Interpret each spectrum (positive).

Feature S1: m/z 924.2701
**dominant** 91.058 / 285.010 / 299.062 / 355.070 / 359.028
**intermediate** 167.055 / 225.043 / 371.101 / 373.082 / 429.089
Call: Likely siloxane background ion. (p = 0.95). tR 12.8 min.

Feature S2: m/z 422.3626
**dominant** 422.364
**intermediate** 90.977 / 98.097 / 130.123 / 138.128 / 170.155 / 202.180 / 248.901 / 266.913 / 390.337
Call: Tentative composition C26H48NO3+. (p = 0.81). tR 13.1 min.
Annotated peaks: 98.097 C6H12N+; 130.123 C7H16NO+; 138.128 C9H16N+; 170.155 C10H20NO+; 202.180 C11H24NO2+; 390.337 C25H44NO2+ loss of CH4O; 422.364 C26H48NO3+ (precursor)

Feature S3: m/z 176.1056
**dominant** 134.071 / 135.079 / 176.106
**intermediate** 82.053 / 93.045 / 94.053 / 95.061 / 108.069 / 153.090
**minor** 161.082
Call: Small ions: 134.071 C7H8N3+. Formula: undetermined. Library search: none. tR 12.8 min.

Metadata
Organism listed for the study: Lingulodinium
Instrument: Q Exactive
Method: positive mode
Setting: coastal pier, red tide bloom
Material: sea spray aerosol (PPL extracted)
Study: Environmental Metabolomics from Red Tide, Spring 2020 at Scripps Pier (San Diego, Southern California), TOM + SSA
Keywords: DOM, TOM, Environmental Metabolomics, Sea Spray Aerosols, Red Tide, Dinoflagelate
